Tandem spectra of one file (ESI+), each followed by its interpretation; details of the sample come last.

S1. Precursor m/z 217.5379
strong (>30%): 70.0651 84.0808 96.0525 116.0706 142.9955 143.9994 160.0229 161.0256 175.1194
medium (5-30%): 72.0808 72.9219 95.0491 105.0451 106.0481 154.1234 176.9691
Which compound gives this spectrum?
No confident match or formula. Retention time: 8.5 min. Energy setting: 30.

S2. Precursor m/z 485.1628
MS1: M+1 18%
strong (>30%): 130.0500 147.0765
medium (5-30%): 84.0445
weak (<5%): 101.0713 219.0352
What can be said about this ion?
Tentative composition C17H29N2O14+. Likely class: Carboxylic acids and derivatives. (p = 0.78). Retention time: 8.5 min. Energy setting: 30.

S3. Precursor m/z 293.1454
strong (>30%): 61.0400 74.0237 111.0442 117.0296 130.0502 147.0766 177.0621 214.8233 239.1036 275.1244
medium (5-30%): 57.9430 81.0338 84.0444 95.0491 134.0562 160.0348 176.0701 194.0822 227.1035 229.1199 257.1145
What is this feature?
Ion formula C10H21N4O6+; adduct and structure open. A better scan would help confirm this. (p = 0.93). Retention time: 8.6 min. Energy setting: 30.

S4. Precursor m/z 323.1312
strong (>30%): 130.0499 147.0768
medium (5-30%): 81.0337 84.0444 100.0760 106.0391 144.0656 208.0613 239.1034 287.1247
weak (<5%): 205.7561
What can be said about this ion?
Small ions: 147.0768 C5H11N2O3+, 130.0499 C5H8NO3+, 84.0444 C4H6NO+. Possible markers: 84.0444 (glutamate or glutamine fragment). Retention time: 8.6 min. Energy setting: 30.

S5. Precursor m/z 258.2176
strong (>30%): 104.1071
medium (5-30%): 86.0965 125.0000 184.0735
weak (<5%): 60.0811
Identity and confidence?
Formula candidates: C13H28N3O2+ (71% of fragment height). Small ions: 104.1071 C5H14NO+, 86.0965 C5H12N+. Possible markers: 104.1071 (choline). The spectrum may be mixed. Retention time: 8.6 min. Energy setting: 30.

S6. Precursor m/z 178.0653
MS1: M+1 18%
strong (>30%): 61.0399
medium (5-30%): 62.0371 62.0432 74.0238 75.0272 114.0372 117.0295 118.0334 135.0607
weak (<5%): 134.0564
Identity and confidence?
Likely Allantoic acid, NC(=O)NC(NC(N)=O)C(=O)O (C4H8N4O4, [M+H]+). Likely class: Carboxylic acids and derivatives. What was isolated is the M+1 isotope of that ion. (p = 0.84). Retention time: 8.6 min. Energy setting: 30.

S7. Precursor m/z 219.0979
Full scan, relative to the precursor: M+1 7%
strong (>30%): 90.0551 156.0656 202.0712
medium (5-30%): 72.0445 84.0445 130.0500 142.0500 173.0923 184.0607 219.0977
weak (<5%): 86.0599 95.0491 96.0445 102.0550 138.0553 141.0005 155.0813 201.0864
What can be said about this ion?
Likely gamma-glutamyl-beta-alanine, NC(CCC(=O)NCCC(=O)O)C(=O)O (C8H14N2O5, [M+H]+). Likely class: Carboxylic acids and derivatives. (p = 0.78). Retention time: 8.6 min. Energy setting: 30.
Ranked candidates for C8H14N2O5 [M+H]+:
- gamma-glutamyl-beta-alanine, NC(CCC(=O)NCCC(=O)O)C(=O)O: 0.78
- CC(NC(=O)CCC(N)C(=O)O)C(=O)O: 0.04
- other: 0.18

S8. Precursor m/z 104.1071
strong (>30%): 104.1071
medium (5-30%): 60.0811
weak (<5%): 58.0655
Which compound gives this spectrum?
Ion formula C5H14NO+; adduct and structure open. Likely class: Organonitrogen compounds. May be an in-source fragment. (p = 1.00). Retention time: 8.6 min. Energy setting: 30.

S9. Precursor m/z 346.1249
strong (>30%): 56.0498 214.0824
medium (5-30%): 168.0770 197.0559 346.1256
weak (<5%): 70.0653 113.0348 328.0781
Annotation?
Tentatively 3-(3-amino-3-carboxypropyl)uridine, NC(CCn1c(=O)ccn(C2OC(CO)C(O)C2O)c1=O)C(=O)O (C13H19N3O8, [M+H]+). (p = 0.66). Retention time: 8.6 min. Energy setting: 30.
Ranked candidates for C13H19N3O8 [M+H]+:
- 3-(3-amino-3-carboxypropyl)uridine, NC(CCn1c(=O)ccn(C2OC(CO)C(O)C2O)c1=O)C(=O)O: 0.66
- other: 0.34

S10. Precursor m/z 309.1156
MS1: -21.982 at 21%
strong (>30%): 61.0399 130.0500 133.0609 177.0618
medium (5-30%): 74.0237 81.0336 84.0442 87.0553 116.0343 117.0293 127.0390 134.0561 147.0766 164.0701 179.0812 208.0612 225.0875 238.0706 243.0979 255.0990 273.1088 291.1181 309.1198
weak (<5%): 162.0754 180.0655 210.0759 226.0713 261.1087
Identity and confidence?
Small ions: 147.0766 C5H11N2O3+, 130.0500 C5H8NO3+, 87.0553 C3H7N2O+. Retention time: 8.6 min. Energy setting: 30.

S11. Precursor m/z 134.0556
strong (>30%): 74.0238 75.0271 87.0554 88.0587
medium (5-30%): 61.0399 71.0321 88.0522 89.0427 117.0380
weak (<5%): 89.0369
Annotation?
Small ions: 87.0554 C3H7N2O+, 74.0238 C2H4NO2+. The spectrum may be mixed. Retention time: 8.6 min. Energy setting: 30.

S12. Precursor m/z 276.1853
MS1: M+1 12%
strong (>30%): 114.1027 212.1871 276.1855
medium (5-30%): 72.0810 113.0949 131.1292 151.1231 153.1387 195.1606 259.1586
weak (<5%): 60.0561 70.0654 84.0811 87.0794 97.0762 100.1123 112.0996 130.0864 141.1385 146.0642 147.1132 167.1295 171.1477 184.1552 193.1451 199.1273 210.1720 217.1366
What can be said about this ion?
Tentative composition C11H26N5OS+. (p = 0.68). Retention time: 8.6 min. Energy setting: 30.

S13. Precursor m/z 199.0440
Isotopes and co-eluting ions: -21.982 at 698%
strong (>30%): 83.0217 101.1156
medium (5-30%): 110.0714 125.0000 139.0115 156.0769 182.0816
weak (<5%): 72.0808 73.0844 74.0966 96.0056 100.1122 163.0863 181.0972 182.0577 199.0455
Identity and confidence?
Ion formula C4H8N4NaO4+; adduct and structure open. Retention time: 8.6 min. Energy setting: 30.

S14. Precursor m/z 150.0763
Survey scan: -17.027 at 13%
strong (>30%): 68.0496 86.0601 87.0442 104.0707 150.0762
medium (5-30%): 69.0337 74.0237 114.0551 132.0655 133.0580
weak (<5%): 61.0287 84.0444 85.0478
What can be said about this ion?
Tentatively NC(CC(O)CO)C(=O)O (C5H11NO4, [M+H]+). Likely class: Carboxylic acids and derivatives. (p = 0.66). Retention time: 8.6 min. Energy setting: 30.
Ranked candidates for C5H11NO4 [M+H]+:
- NC(CC(O)CO)C(=O)O: 0.66
- 2-amino-4,4-dihydroxy-3-methylbutanoic acid, CC(C(O)O)C(N)C(=O)O: 0.06
- other: 0.28

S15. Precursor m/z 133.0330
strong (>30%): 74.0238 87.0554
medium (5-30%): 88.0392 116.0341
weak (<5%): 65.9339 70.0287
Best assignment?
No annotation. The spectrum may be mixed. Retention time: 8.6 min. Energy setting: 30.

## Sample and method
Organism: Arabidopsis thaliana
Instrument: Thermo Q Exactive HF hybrid Orbitrap
Material: plant tissue
Method: HILIC amide, positive mode
Dataset: Arabidopsis Nit1 knockout metabolomics
